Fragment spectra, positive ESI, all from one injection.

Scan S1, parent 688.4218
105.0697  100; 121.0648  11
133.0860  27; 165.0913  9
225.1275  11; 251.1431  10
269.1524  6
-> Small ions: 165.0913 C10H13O2+, 133.0860 C6H13O3+, 121.0648 C8H9O+, 105.0697 C8H9+. Possible markers: 133.0860 (polyethylene glycol unit). Candidate ion formulas, none certain: C42H58NO7+ (81% of fragment height). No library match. Retention time: 1094 s.

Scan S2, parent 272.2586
95.0853  15 C7H11+; 97.1008  4 C7H13+
109.1009  9 C8H13+; 111.1170  5 C8H15+
123.1169  6 C9H15+; 211.2061  11 C14H27O+ loss of C2H7NO
244.2634  12 C15H34NO+ loss of CO; 254.2479  33 C16H32NO+ loss of H2O
255.2322  89 C16H31O2+ loss of NH3; 272.2587  100 C16H34NO2+ (precursor)
-> Likely formula C16H33NO2 ([M+H]+, ion C16H34NO2+). Class: Organonitrogen compounds. Retention time: 1037 s.
Ranked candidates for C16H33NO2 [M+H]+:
  Myristoyl Ethanolamide, CCCCCCCCCCCCCC(=O)NCCO 0.30
  N-(3-hydroxypropyl)tridecanamide, CCCCCCCCCCCCC(=O)NCCCO 0.08
  none of these 0.62

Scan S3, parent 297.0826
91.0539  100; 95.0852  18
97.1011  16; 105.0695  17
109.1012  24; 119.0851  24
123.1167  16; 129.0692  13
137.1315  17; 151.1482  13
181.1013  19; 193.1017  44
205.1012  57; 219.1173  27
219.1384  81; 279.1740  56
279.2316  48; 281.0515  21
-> Small ions: 129.0692 C10H9+, 119.0851 C9H11+, 105.0695 C8H9+, 95.0852 C7H11+, 91.0539 C7H7+. Possible markers: 91.0539 (benzyl or tropylium). No formula scored well. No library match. Retention time: 988 s.

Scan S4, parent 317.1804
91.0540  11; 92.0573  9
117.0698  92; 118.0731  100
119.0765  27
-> Small ions: 117.0698 C9H9+, 91.0540 C7H7+. No formula scored well. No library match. Retention time: 1038 s.

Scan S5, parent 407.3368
109.1004  6 C8H13+; 121.1016  6 C9H13+
121.8390  4; 133.0858  100
151.0972  8 C6H15O4+; 177.1118  19
178.1917  4; 195.1221  9 C8H19O5+
233.1942  5; 239.1496  17 C10H23O6+
289.3510  4; 299.2494  4
335.1999  15; 359.8265  4
371.4554  5; 400.0231  5
-> Likely formula C22H46O6 ([M+H]+, ion C22H47O6+). Class: Organooxygen compounds. Retention time: 1104 s.
Ranked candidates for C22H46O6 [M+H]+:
  Laureth-5, CCCCCCCCCCCCOCCOCCOCCOCCOCCO 0.30
  CCCCCCCCC(C)CCOCCOCCOCCOCCOCCO 0.03
  none of these 0.67

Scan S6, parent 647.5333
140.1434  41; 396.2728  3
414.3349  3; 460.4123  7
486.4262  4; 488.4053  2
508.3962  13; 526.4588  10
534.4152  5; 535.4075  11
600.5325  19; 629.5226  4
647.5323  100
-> Likely inorganic or metal-containing ion. A better scan would help confirm this. Retention time: 1003 s.

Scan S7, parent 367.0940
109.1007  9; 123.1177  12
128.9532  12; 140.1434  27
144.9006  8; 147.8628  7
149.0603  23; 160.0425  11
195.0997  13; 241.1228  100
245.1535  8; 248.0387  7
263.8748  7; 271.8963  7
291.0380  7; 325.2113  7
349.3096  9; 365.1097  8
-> Small ions: 140.1434 C9H18N+, 109.1007 C8H13+. No formula scored well. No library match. Retention time: 1090 s.

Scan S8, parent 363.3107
123.1168  5 C9H15+; 133.0860  100
151.0961  14 C6H15O4+; 177.1122  17
195.1230  42 C8H19O5+; 251.0474  19
307.1097  13
-> Likely formula C20H42O5 ([M+H]+, ion C20H43O5+). Class: Organooxygen compounds. Retention time: 1092 s.
Ranked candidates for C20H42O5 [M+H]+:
  3,6,9,12-Tetraoxatetracosan-1-ol, CCCCCCCCCCCCOCCOCCOCCOCCO 0.30
  2-[2-[2-[2-(10-methylundecoxy)ethoxy]ethoxy]ethoxy]ethanol, CC(C)CCCCCCCCCOCCOCCOCCOCCO 0.04
  none of these 0.66

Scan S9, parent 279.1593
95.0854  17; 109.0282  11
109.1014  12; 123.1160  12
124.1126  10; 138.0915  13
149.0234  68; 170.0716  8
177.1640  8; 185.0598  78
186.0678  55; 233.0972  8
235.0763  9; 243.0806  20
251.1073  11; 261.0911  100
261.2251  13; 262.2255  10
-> Ion formula probably C16H23O4+. Retention time: 1079 s.

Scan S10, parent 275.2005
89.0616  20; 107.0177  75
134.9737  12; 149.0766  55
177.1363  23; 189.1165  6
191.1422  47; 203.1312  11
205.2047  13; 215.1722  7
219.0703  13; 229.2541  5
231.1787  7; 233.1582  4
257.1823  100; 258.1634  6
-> Composition C18H27O2+; not identified further. A better scan would help confirm this. Some main peaks are unassigned, so the spectrum may be mixed. Retention time: 1156 s.

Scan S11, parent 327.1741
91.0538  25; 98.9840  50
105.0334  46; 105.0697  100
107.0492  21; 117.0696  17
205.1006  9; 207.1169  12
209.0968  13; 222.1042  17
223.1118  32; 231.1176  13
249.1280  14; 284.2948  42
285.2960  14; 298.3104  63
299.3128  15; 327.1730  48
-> Mass differences fit C6H6 to 249.1280. Small ions: 117.0696 C9H9+, 107.0492 C7H7O+, 105.0697 C8H9+, 91.0538 C7H7+. Possible markers: 91.0538 (benzyl or tropylium). No formula scored well. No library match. Retention time: 1086 s.

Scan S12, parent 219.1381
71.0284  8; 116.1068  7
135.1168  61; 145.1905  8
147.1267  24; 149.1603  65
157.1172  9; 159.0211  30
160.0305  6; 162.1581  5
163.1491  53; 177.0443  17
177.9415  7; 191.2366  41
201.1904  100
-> Composition C14H19O2+; not identified further. A better scan would help confirm this. Some main peaks are unassigned, so the spectrum may be mixed. Retention time: 1031 s.

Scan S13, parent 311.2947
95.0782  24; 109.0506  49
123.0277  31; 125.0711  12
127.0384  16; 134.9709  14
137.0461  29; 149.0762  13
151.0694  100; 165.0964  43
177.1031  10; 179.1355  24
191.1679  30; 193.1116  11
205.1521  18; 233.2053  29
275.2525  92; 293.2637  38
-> Ion formula probably C20H39O2+. Some main peaks are unassigned, so the spectrum may be mixed. Retention time: 1127 s.

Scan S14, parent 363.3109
107.0703  8 C4H11O3+; 109.1006  4 C8H13+
111.1170  4 C8H15+; 123.1166  4 C9H15+
133.0860  100; 151.0967  16 C6H15O4+
177.1124  14; 195.1229  48 C8H19O5+
251.0469  15; 307.1105  14
-> Likely formula C20H42O5 ([M+H]+, ion C20H43O5+). Class: Organooxygen compounds. Retention time: 1153 s.
Ranked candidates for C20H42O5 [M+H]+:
  3,6,9,12-Tetraoxatetracosan-1-ol, CCCCCCCCCCCCOCCOCCOCCOCCO 0.30
  2-[2-[2-[2-(10-methylundecoxy)ethoxy]ethoxy]ethoxy]ethanol, CC(C)CCCCCCCCCOCCOCCOCCOCCO 0.04
  none of these 0.66

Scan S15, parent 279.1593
95.0850  14 C7H11+; 107.0861  9 C8H11+
109.1013  15 C8H13+; 111.1172  9 C8H15+
121.1005  15 C9H13+; 123.8578  8
135.1173  11 C10H15+; 137.1340  10
149.0235  100 C8H5O3+; 149.1322  12 C11H17+
151.8837  7; 165.1619  9
181.1219  10 C11H17O2+ loss of C5H6O2; 201.0471  11
213.2251  8; 223.1672  8
243.2092  10; 261.2218  40
-> Likely formula C16H22O4 ([M+H]+, ion C16H23O4+). Class: Benzene and substituted derivatives. Retention time: 1145 s.
Ranked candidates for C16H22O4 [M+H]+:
  Dibutyl phthalate, CCCCOC(=O)c1ccccc1C(=O)OCCCC 0.13
  Diisobutyl phthalate, CC(C)COC(=O)c1ccccc1C(=O)OCC(C)C 0.03
  none of these 0.84

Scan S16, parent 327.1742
91.0538  14 C7H7+; 98.9839  63
105.0331  43 C7H5O+; 105.0697  44 C8H9+
129.0699  21 C10H9+; 137.1071  8
154.1216  8; 169.1337  43
174.9923  8; 205.1019  14 C16H13+
207.1167  100 C16H15+; 221.0957  8 C16H13O+
225.1459  15; 231.1161  16 C18H15+ loss of C6H8O
249.1290  9; 267.1925  13
284.2944  22; 327.1702  29
-> Ion formula probably C24H23O+. Retention time: 1002 s.
Ranked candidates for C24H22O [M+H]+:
  O=C(CC(CC=Cc1ccccc1)c1ccccc1)c1ccccc1 (in silico) 0.07
  1,3,4-triphenylhex-5-en-1-one, C=CC(c1ccccc1)C(CC(=O)c1ccccc1)c1ccccc1 0.06
  CC(=CC(CC(=O)c1ccccc1)c1ccccc1)c1ccccc1 (in silico) 0.03
  none of these 0.84

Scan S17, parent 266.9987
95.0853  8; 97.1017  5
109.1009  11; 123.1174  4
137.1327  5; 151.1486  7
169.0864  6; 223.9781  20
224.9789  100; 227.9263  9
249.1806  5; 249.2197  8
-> No formula scored well. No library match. Retention time: 1014 s.

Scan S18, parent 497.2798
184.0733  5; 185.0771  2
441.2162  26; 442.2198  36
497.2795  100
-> Composition C28H43NaO4P+; not identified further. This ion alone may not settle the call. Retention time: 1131 s.

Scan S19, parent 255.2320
95.0854  10 C7H11+; 96.8903  4
96.9456  5; 97.1008  23 C7H13+
109.1006  9 C8H13+; 111.1167  22 C8H15+
125.1326  12 C9H17+; 135.1171  8 C10H15+
139.1109  5 C9H15O+; 149.1345  5
155.1449  6; 192.8714  5
195.1385  15; 220.0717  7
237.2220  12 C16H29O+ loss of H2O; 255.2321  100 C16H31O2+ (precursor)
-> Likely formula C16H30O2 ([M+H]+, ion C16H31O2+). Retention time: 1113 s.

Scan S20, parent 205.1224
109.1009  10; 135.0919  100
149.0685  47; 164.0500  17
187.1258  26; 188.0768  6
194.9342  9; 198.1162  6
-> Ion formula probably C13H17O2+. Some main peaks are unassigned, so the spectrum may be mixed. Retention time: 984 s.

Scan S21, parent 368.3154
106.0862  100 C4H12NO2+; 307.2635  19 C20H35O2+ loss of C2H7NO
350.3064  6 C22H40NO2+ loss of H2O; 368.3161  46 C22H42NO3+ (precursor)
-> Tentatively the lipid FA 18:2 amide of diethanolamine (C22H41NO3, [M+H]+). Retention time: 1164 s.

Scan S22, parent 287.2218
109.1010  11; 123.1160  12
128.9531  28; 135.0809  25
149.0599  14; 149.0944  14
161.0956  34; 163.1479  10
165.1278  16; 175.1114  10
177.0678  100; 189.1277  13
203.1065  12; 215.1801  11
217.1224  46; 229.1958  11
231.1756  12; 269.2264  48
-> Ion formula probably C16H31O4+. A better scan would help confirm this. Retention time: 1074 s.

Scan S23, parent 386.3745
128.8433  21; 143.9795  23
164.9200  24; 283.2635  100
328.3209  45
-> Candidate ion formulas, none certain: C22H48N3O2+ (54% of fragment height). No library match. Retention time: 1149 s.

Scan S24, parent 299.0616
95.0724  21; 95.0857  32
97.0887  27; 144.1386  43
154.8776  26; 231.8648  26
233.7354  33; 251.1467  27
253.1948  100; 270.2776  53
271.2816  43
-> Small ions: 95.0857 C7H11+. No formula scored well. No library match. Retention time: 1010 s.

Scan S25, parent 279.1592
95.0854  22 C7H11+; 109.1015  14 C8H13+
111.0798  10 C7H11O+; 121.1016  16 C9H13+
123.1170  23 C9H15+; 135.1173  8 C10H15+
142.1047  9; 149.0234  100 C8H5O3+
151.1473  8 C11H19+; 154.1866  8
161.9176  10; 167.1987  8
170.1991  6; 195.1381  11 C12H19O2+ loss of C4H4O2
200.7724  7; 243.2139  9
261.2206  24
-> Likely formula C16H22O4 ([M+H]+, ion C16H23O4+). Class: Benzene and substituted derivatives. Retention time: 1016 s.
Ranked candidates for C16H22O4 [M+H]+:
  Dibutyl phthalate, CCCCOC(=O)c1ccccc1C(=O)OCCCC 0.13
  none of these 0.87

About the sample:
Organism or sample type: Homo sapiens
Mass spectrometer: LTQ Orbitrap Velos
Sample metadata: treatment: icMERS-CoV infection; time: 12 h; method: lipidomics LC-MS/MS, positive mode, HSS T3, LTQ Orbitrap Velos; material: primary lung fibroblasts
Dataset: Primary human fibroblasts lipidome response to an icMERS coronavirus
